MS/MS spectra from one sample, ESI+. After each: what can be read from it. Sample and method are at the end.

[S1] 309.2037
309.204  100% = C16H30NaO4+ precursor
59.050  59% = C3H7O+
294.836  7%
117.092  7% = C6H13O2+
221.152  6% = C12H22NaO2+
97.102  5% = C7H13+
69.071  5% = C5H9+
111.117  5% = C8H15+
111.042  5% = C4H8NaO2+
57.071  4% = C4H9+
83.086  4% = C6H11+
181.086  3%
95.086  3% = C7H11+
57.034  3% = C3H5O+
Tentatively 2,2,4-Trimethyl-1,3-pentadienol diisobutyrate, CC(C)C(=O)OCC(C)(C)C(OC(=O)C(C)C)C(C)C or a related isomer (C16H30O4, [M+Na]+). Elutes at 37.6 min.
Candidates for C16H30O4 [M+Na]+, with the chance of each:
30% 2,2,4-Trimethyl-1,3-pentadienol diisobutyrate, CC(C)C(=O)OCC(C)(C)C(OC(=O)C(C)C)C(C)C
70% not listed

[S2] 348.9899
272.982  100%
348.990  68% = C9H18Cl3NaO4P+ precursor
139.016  48%
97.102  20% = C7H13+
69.071  19% = C5H9+
95.086  18% = C7H11+
83.086  17% = C6H11+
347.161  17%
196.975  16%
81.070  14% = C6H9+
57.071  13% = C4H9+
215.024  13%
109.102  12% = C8H13+
345.158  12%
Likely formula C9H18Cl3O4P ([M+Na]+, ion C9H18Cl3NaO4P+). Elutes at 37.6 min.
Candidates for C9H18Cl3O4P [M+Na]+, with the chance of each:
10% Tris(1-chloro-2-propyl)phosphate, CC(CCl)OP(=O)(OC(C)CCl)OC(C)CCl
3% Tris(3-chloropropyl) phosphate, O=P(OCCCCl)(OCCCCl)OCCCCl
87% not listed

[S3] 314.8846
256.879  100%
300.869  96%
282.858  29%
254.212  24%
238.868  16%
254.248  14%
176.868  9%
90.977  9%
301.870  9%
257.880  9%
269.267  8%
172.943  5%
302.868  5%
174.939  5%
Reads as inorganic or metal-containing ion. Elutes at 37.6 min.

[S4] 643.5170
500.483  100% = C34H62NO+
262.253  56% = C18H32N+
518.493  27% = C34H64NO2+
280.264  19% = C18H34NO+
501.485  16%
81.071  10% = C6H9+
95.086  9% = C7H11+
59.050  6% = C3H7O+
83.086  5% = C6H11+
109.101  5% = C8H13+
67.055  5% = C5H7+
69.071  5% = C5H9+
104.107  4%
126.031  4%
Tentatively CCCCCCCCCC=CCCC=CC(O)C(COP(=O)(O)CCN)NC(=O)CCCCCCCCCCCCCCC or a related isomer (C36H71N2O5P, [M+H]+). Likely class: Sphingolipids. Elutes at 37.7 min.
Candidates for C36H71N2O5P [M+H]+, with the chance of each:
38% CCCCCCCCCC=CCCC=CC(O)C(COP(=O)(O)CCN)NC(=O)CCCCCCCCCCCCCCC
62% not listed

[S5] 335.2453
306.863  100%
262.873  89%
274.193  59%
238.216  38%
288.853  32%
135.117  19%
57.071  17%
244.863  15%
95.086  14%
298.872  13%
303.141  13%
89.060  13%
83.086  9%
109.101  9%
Small ions: 135.117 C10H15+, 109.101 C8H13+, 95.086 C7H11+, 89.060 C4H9O2+, 83.086 C6H11+. Elutes at 37.7 min.

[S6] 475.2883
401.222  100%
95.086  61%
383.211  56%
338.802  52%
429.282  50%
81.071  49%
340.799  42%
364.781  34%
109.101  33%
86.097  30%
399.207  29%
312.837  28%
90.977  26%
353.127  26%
Small ions: 109.101 C8H13+, 95.086 C7H11+, 86.097 C5H12N+, 81.071 C6H9+. Commonly read as 86.097 (leucine or isoleucine immonium), though other structures fit. Elutes at 37.7 min.

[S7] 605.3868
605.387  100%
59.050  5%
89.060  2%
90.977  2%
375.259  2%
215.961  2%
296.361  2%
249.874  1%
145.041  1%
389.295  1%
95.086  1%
Small ions: 89.060 C4H9O2+, 59.050 C3H7O+. Commonly read as 89.060 (polyethylene glycol unit), though other structures fit. Elutes at 37.7 min.

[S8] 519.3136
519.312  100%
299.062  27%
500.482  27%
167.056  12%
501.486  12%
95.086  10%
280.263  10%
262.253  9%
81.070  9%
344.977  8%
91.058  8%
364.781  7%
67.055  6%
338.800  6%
Reads as siloxane background ion. A better scan would help confirm this. Elutes at 37.7 min.

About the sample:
Species: Bathymodiolus childressi
Acquired on: Q Exactive
Preparation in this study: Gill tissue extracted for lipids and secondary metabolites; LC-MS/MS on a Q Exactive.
Material: gill tissue
Study: Bathymodiolus comp
